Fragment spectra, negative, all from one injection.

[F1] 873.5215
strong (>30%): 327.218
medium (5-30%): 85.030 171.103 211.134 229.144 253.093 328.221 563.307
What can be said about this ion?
Tentative composition C45H77O16-. Collision energy 27.5.
Fragment ions: 85.030 C4H5O2- | 171.103 C9H15O3- | 211.134 C12H19O3- | 229.144 C12H21O4- | 253.093 C9H17O8- | 327.218 C18H31O5- | 563.307 C27H47O12-

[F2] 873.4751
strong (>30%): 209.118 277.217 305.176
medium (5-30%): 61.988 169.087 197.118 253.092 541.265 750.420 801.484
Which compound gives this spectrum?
No annotation. Collision energy 27.5.

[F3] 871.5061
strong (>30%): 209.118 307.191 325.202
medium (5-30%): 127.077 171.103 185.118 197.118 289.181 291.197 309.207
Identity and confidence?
Fragments with one fitting formula: 171.103 C9H15O3-, 127.077 C7H11O2-. Collision energy 27.5.

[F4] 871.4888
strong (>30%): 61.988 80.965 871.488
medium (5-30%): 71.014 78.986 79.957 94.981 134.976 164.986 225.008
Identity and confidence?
Tentative composition C45H75O14S-. Collision energy 27.5.
Fragment ions: 71.014 C3H3O2- | 78.986 CH3O2S- | 80.965 HO3S- | 94.981 CH3O3S- | 134.976 C3H3O4S- | 164.986 C4H5O5S- | 225.008 C6H9O7S- | 871.488 precursor

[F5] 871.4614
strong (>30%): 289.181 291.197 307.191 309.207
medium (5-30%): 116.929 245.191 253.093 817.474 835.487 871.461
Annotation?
Not annotated. Collision energy 27.5.

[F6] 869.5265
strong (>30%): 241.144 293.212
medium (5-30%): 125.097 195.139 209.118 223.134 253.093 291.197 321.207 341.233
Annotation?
Tentative composition C46H77O15-. Collision energy 27.5.
Fragment ions: 125.097 C8H13O- | 195.139 C12H19O2- | 209.118 C12H17O3- | 223.134 C13H19O3- | 241.144 C13H21O4- | 253.093 C9H17O8- | 291.197 C18H27O3- | 293.212 C18H29O3- | 341.233 C19H33O5-

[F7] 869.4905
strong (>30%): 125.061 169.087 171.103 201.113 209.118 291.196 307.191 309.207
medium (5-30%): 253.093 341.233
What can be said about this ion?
Fragments with one fitting formula: 125.061 C7H9O2-. Collision energy 27.5.

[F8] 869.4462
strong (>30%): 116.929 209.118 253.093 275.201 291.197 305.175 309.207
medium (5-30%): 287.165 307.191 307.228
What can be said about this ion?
Unassigned. Collision energy 27.5.

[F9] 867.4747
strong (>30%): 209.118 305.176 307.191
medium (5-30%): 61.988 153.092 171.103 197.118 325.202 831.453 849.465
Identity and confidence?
Neutral losses: H2O to 849.465. Fragments with one fitting formula: 171.103 C9H15O3-. Collision energy 27.5.

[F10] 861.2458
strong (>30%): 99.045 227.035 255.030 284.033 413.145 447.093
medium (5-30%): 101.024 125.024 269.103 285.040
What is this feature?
Fragments with one fitting formula: 125.024 C6H5O3-, 101.024 C4H5O3-, 99.045 C5H7O2-. Collision energy 27.5.

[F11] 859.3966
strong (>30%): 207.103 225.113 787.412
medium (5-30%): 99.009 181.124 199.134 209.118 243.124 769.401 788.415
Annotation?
Tentative composition C41H63O19-. Collision energy 27.5.
Fragment ions: 99.009 C4H3O3- | 181.124 C11H17O2- | 199.134 C11H19O3- | 207.103 C12H15O3- | 209.118 C12H17O3- | 225.113 C12H17O4- | 243.124 C12H19O5- | 769.401 C39H61O15- loss of C2H2O4 | 787.412 C39H63O16- loss of C2O3

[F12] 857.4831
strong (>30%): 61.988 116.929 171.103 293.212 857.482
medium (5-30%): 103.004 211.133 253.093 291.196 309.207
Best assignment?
Fragments with one fitting formula: 171.103 C9H15O3-, 103.004 C3H3O4-. Collision energy 27.5.

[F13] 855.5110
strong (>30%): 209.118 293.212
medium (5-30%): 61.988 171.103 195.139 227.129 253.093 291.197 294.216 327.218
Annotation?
Fragments with one fitting formula: 171.103 C9H15O3-. Collision energy 27.5.

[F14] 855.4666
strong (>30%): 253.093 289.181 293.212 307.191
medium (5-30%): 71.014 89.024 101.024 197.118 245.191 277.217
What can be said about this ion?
Fragments with one fitting formula: 101.024 C4H5O3-, 89.024 C3H5O3-, 71.014 C3H3O2-. Collision energy 27.5.

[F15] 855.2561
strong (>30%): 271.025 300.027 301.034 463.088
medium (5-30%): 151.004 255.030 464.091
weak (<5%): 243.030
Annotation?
Likely formula C38H48O22 ([M-H]-, ion C38H47O22-). Collision energy 27.5.
Fragment ions: 243.030 C13H7O5- | 300.027 C15H8O7-• | 463.088 C21H19O12-

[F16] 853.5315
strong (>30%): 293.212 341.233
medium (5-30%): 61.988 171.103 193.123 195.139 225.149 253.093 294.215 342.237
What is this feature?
Fragments with one fitting formula: 171.103 C9H15O3-. Collision energy 27.5.

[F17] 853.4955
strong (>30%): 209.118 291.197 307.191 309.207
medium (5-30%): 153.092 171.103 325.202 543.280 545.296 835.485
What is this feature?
Tentatively the lipid MGDG 36:6;O5 (C45H74O15, [M-H]-). Collision energy 27.5.
Fragment ions: 153.092 C9H13O2- | 171.103 C9H15O3- | 209.118 C12H17O3- | 291.197 C18H27O3- | 307.191 C18H27O4- | 309.207 C18H29O4- | 325.202 C18H29O5- | 835.485 C45H71O14- loss of H2O

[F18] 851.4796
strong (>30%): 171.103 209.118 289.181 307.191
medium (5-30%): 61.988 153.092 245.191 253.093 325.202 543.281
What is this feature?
Fragments with one fitting formula: 171.103 C9H15O3-. Collision energy 27.5.

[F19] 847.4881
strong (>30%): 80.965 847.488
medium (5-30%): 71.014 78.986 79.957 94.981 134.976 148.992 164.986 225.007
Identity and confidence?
Fragments with one fitting formula: 71.014 C3H3O2-. Collision energy 27.5.

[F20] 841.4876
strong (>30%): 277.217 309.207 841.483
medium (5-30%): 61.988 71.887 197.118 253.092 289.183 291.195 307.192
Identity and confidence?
Tentative composition C44H74O13P-. Collision energy 27.5.
Fragment ions: 197.118 C11H17O3- | 277.217 C18H29O2- | 307.192 C18H27O4- | 309.207 C18H29O4- | 841.483 precursor

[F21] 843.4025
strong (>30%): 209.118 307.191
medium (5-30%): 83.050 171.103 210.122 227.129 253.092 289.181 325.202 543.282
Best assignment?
Tentative composition C41H63O18-. Collision energy 27.5.
Fragment ions: 83.050 C5H7O- | 171.103 C9H15O3- | 209.118 C12H17O3- | 227.129 C12H19O4- | 289.181 C18H25O3- | 307.191 C18H27O4- | 325.202 C18H29O5- | 543.282 C27H43O11-

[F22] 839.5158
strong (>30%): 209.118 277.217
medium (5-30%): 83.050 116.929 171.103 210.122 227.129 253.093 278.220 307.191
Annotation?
Fragments with one fitting formula: 171.103 C9H15O3-, 83.050 C5H7O-. Collision energy 27.5.

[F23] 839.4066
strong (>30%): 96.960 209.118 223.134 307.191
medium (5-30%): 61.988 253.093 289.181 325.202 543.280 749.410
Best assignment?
Tentative composition C42H63O17-. Collision energy 27.5.
Fragment ions: 209.118 C12H17O3- | 223.134 C13H19O3- | 253.093 C9H17O8- | 289.181 C18H25O3- | 307.191 C18H27O4- | 325.202 C18H29O5-

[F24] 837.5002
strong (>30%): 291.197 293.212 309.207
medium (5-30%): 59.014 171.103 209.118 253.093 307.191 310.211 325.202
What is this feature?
Fragments with one fitting formula: 171.103 C9H15O3-, 59.014 C2H3O2-. Collision energy 27.5.

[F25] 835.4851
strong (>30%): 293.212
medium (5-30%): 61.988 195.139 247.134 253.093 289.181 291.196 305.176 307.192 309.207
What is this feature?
Not annotated. Collision energy 27.5.

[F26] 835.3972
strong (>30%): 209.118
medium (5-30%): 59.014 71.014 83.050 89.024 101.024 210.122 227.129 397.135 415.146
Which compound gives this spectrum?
Fragments with one fitting formula: 101.024 C4H5O3-, 89.024 C3H5O3-, 83.050 C5H7O-, 71.014 C3H3O2-, 59.014 C2H3O2-. Collision energy 27.5.

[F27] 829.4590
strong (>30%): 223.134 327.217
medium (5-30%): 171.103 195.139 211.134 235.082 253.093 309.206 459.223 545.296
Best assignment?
Tentative composition C42H69O16-. Collision energy 27.5.
Fragment ions: 171.103 C9H15O3- | 195.139 C12H19O2- | 211.134 C12H19O3- | 223.134 C13H19O3- | 235.082 C9H15O7- | 253.093 C9H17O8- | 327.217 C18H31O5- | 459.223 C22H35O10-

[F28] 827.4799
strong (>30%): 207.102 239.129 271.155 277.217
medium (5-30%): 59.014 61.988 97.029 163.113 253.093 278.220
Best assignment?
Tentative composition C43H71O15-. Collision energy 27.5.
Fragment ions: 59.014 C2H3O2- | 97.029 C5H5O2- | 163.113 C11H15O- | 207.102 C12H15O3- | 239.129 C13H19O4- | 253.093 C9H17O8- | 271.155 C14H23O5- | 277.217 C18H29O2-

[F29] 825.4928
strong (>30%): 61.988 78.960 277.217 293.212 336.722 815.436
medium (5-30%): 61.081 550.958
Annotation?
Tentative composition C44H74O12P-. Some main peaks are unassigned, so the spectrum may be mixed. Collision energy 27.5.

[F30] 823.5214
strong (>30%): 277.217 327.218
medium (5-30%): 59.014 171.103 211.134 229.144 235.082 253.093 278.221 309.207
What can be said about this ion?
Fragments with one fitting formula: 171.103 C9H15O3-, 59.014 C2H3O2-. Collision energy 27.5.

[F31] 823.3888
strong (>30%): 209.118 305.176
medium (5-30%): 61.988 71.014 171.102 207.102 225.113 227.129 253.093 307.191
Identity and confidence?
Fragments with one fitting formula: 71.014 C3H3O2-. Collision energy 27.5.

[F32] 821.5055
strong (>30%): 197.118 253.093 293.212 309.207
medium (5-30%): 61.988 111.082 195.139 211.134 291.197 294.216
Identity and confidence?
Fragments with one fitting formula: 111.082 C7H11O-. Collision energy 27.5.

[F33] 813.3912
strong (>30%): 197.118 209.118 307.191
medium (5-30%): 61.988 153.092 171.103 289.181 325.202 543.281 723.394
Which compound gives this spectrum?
Tentative composition C40H61O17-. Collision energy 27.5.
Fragment ions: 153.092 C9H13O2- | 171.103 C9H15O3- | 197.118 C11H17O3- | 209.118 C12H17O3- | 307.191 C18H27O4- | 325.202 C18H29O5- | 543.281 C27H43O11-

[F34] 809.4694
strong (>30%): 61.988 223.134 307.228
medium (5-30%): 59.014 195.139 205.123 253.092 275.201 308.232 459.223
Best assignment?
Tentative composition C43H69O14-. Collision energy 27.5.
Fragment ions: 59.014 C2H3O2- | 195.139 C12H19O2- | 205.123 C13H17O2- | 223.134 C13H19O3- | 307.228 C19H31O3-

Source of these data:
Organism listed for the study: Begonia cucullata
MS platform: Q Exactive
Dataset: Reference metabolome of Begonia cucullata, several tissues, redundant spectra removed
